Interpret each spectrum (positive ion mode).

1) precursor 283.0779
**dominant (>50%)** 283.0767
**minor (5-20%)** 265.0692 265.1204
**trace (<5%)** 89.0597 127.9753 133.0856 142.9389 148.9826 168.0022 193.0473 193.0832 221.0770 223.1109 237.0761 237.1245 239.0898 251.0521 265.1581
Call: Losses from the precursor: CH4O to 251.0521. The ion is C11H16NaO7+. A better scan would help confirm this. Eluted at 0.7 min.

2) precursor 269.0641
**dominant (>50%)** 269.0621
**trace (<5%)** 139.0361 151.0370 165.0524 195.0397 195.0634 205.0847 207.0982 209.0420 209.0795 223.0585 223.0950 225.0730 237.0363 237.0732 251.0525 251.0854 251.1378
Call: Losses from the precursor: H2O to 251.0525, CH2O2 to 223.0585, C2H4O2 to 209.0420, C2H2O3 to 195.0634. No confident formula. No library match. Eluted at 2.3 min.

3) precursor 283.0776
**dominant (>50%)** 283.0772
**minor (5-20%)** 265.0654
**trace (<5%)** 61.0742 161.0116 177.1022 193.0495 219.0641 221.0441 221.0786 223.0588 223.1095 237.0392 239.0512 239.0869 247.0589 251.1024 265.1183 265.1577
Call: Losses from the precursor: CO2 to 239.0869. Tentative composition C11H16NaO7+. A better scan would help confirm this. Eluted at 1.4 min.

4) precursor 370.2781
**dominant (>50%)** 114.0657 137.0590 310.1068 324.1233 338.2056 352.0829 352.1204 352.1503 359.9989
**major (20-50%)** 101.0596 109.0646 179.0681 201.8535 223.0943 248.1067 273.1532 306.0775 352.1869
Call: Tentative composition C17H40NO7+. Another ion of the same compound would help confirm this. Eluted at 5.2 min.

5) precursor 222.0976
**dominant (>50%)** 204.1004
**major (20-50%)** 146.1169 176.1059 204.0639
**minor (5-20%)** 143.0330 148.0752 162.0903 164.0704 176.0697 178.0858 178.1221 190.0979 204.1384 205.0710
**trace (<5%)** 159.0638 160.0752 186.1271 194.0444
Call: Low-mass fragments fit 146.1169 C7H16NO2+. No confident formula. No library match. Eluted at 0.9 min.

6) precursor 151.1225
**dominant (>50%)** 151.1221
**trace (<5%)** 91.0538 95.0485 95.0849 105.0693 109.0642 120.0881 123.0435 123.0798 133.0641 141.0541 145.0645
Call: Low-mass fragments fit 105.0693 C8H9+, 95.0849 C7H11+, 91.0538 C7H7+. No confident formula. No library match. Eluted at 2.0 min.

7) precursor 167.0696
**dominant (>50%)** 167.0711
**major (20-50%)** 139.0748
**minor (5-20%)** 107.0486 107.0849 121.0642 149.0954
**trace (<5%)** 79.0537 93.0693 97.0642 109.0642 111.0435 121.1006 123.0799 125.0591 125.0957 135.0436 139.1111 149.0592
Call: Losses from the precursor: CO to 139.0748, C2H2O to 125.0591, CH2O2 to 121.0642, C2H4O2 to 107.0486. Low-mass fragments fit 139.0748 C8H11O2+, 125.0591 C7H9O2+, 121.0642 C8H9O+, 109.0642 C7H9O+, 107.0849 C8H11+, 107.0486 C7H7O+, 97.0642 C6H9O+, 93.0693 C7H9+. No confident formula. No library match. Eluted at 3.9 min.

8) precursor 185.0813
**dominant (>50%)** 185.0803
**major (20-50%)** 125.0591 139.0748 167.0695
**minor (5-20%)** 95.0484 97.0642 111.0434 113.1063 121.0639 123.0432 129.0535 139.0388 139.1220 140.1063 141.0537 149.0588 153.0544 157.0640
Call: Losses from the precursor: H2O to 167.0695, CH4O to 153.0544, CH2O2 to 139.0748, C2H6O to 139.0388. Low-mass fragments fit 167.0695 C9H11O3+, 141.0537 C7H9O3+, 139.0748 C8H11O2+, 129.0535 C6H9O3+, 125.0591 C7H9O2+, 121.0639 C8H9O+, 111.0434 C6H7O2+, 97.0642 C6H9O+. No confident formula. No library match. Eluted at 2.3 min.

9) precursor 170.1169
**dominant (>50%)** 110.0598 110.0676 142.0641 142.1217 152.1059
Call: Losses from the precursor: H2O to 152.1059, CO to 142.1217. Ion C9H16NO2+, likely [M+H]+ of C9H15NO2; structure open. Eluted at 3.5 min.
Possible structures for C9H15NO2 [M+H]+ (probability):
0.11 Piperidione, CCC1(CC)C(=O)CCNC1=O
0.89 something else

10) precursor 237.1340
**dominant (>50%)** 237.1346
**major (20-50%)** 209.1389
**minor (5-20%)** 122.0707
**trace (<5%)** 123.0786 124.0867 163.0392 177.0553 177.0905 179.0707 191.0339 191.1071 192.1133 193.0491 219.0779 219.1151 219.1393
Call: Losses from the precursor: CO to 209.1389. Assigned ions: 209.1389 C10H17N4O+, 124.0867 C6H10N3+, 122.0707 C6H8N3+. Tentative composition C11H17N4O2+. Eluted at 0.9 min.

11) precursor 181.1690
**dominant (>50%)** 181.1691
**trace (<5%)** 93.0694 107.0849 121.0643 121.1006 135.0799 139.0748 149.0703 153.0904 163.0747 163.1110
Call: Low-mass fragments fit 121.1006 C9H13+, 107.0849 C8H11+, 93.0694 C7H9+. No confident formula. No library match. Eluted at 3.9 min.

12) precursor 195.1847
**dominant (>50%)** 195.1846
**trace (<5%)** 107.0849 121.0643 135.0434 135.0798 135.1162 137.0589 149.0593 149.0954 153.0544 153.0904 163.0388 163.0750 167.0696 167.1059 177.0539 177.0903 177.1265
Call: Low-mass fragments fit 135.1162 C10H15+, 107.0849 C8H11+. No confident formula. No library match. Eluted at 4.7 min.

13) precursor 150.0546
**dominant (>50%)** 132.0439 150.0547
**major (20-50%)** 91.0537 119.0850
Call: Losses from the precursor: H2O to 132.0439. Low-mass fragments fit 91.0537 C7H7+. No confident formula. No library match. Eluted at 1.2 min.

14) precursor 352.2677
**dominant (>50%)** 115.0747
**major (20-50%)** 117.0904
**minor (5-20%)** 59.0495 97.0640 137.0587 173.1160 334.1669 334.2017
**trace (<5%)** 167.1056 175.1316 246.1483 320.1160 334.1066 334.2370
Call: Assigned ions: 117.0904 C6H13O2+, 115.0747 C6H11O2+, 59.0495 C3H7O+. Ion C17H38NO6+, likely [M+NH4]+ of C17H34O6; structure open. Eluted at 5.1 min.

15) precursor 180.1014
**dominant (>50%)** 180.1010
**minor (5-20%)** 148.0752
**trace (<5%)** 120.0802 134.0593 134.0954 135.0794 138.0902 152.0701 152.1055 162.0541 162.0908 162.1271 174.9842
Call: Losses from the precursor: H2O to 162.0908, CH4O to 148.0752, C2H6O to 134.0593, C2H4O2 to 120.0802. Assigned ions: 162.0908 C10H12NO+, 148.0752 C9H10NO+. Ion C10H14NO2+, likely [M+H]+ of C10H13NO2; structure open. Eluted at 1.5 min.

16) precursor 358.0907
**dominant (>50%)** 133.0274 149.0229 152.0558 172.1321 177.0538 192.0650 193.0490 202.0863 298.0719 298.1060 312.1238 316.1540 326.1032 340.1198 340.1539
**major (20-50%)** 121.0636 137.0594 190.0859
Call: Tentative composition C18H16NO7+. Another ion of the same compound would help confirm this. Eluted at 5.7 min.

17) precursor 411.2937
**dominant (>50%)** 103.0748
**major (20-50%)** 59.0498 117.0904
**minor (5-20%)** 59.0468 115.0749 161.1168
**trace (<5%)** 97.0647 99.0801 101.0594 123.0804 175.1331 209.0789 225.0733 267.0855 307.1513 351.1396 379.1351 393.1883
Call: Fragments: 161.1168 C8H17O3+, 117.0904 C6H13O2+, 103.0748 C5H11O2+, 59.0498 C3H7O+. Ion C20H43O8+, likely [M+H]+ of C20H42O8; structure open. Eluted at 5.9 min.

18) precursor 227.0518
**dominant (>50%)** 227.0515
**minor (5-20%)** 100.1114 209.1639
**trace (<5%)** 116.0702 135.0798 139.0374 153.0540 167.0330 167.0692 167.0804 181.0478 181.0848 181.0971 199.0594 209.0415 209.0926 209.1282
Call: Losses from the precursor: H2O to 209.0415. No confident formula. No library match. Eluted at 1.0 min.

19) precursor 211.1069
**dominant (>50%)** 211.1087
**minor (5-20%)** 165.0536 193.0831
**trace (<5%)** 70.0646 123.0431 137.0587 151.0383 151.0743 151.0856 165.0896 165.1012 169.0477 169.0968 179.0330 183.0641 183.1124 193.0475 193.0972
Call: Losses from the precursor: H2O to 193.0972, CO to 183.1124, CH2O2 to 165.1012, C2H4O2 to 151.0856. Low-mass fragments fit 169.0968 C8H13N2O2+, 165.1012 C9H13N2O+, 151.0856 C8H11N2O+, 123.0431 C7H7O2+, 70.0646 C4H8N+. No confident formula. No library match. Eluted at 1.4 min.

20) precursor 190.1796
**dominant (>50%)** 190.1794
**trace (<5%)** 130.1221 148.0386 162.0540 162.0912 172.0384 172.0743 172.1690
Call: Losses from the precursor: H2O to 172.1690. Fragment formulas: 172.1690 C10H22NO+, 130.1221 C7H16NO+. Tentative composition C10H24NO2+. Eluted at 1.5 min.

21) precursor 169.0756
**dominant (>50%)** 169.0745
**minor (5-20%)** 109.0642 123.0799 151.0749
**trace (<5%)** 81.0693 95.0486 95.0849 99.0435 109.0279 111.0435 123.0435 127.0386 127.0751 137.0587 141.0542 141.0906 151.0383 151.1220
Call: Low-mass fragments fit 95.0849 C7H11+, 81.0693 C6H9+. No confident formula. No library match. Eluted at 2.3 min.

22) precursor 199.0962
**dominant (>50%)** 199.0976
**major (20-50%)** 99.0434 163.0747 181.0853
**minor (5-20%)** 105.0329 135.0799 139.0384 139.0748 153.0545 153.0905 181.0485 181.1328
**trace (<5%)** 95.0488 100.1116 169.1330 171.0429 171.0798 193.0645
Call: Losses from the precursor: H2O to 181.0853, 2 H2O to 163.0747, C2H4O2 to 139.0748, CH2O2 + H2O to 135.0799. Ranked ion formulas (unconfirmed): C10H15O4+ (68% of fragment height). The first would be C10H14O4 as [M+H]+. If C10H15O4+: peaks explained: 181.0853 C10H13O3+, 163.0747 C10H11O2+, 139.0748 C8H11O2+, 139.0384 C7H7O3+, 135.0799 C9H11O+, 99.0434 C5H7O2+. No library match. Eluted at 2.2 min.

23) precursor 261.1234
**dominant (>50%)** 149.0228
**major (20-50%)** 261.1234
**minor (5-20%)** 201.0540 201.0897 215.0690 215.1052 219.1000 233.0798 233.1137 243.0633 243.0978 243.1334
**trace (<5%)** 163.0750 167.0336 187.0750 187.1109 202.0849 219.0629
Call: Assigned ions: 215.0690 C13H11O3+, 201.0897 C13H13O2+, 149.0228 C8H5O3+. Tentative composition C14H17N2O3+. Eluted at 4.5 min.

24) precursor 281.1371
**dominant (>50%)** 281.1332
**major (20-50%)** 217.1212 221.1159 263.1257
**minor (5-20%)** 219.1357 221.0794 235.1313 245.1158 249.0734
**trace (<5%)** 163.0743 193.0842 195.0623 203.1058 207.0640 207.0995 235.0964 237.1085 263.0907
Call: Losses from the precursor: H2O to 263.1257, CH2O2 to 235.1313, C2H4O2 to 221.1159, CH2O2 + H2O to 217.1212. Ranked ion formulas (unconfirmed): C15H21O5+ (54% of fragment height). The first would be C15H20O5 as [M+H]+. If C15H21O5+: fragment formulas: 263.1257 C15H19O4+, 221.1159 C13H17O3+. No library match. Eluted at 4.2 min.

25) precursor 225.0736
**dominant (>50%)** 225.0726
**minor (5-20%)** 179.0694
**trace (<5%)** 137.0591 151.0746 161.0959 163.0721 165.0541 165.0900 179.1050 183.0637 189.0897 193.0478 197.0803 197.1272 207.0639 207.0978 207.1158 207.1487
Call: Losses from the precursor: H2O to 207.0639, CH4O to 193.0478, C2H2O to 183.0637, C2H2O3 to 151.0746. Low-mass fragments fit 151.0746 C9H11O2+, 137.0591 C8H9O2+. No confident formula. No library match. Eluted at 2.8 min.

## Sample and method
Source given for the study: environmental samples
MS platform: LTQ Orbitrap Elite
Preparation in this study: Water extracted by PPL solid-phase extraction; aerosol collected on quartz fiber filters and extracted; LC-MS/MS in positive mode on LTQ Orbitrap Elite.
Site: Border Field
Material: aerosol
Method: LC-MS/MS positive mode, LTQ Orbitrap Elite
Setting: coastal air
Latitude and longitude as deposited: 32.54 N, 117.12 W
Dataset: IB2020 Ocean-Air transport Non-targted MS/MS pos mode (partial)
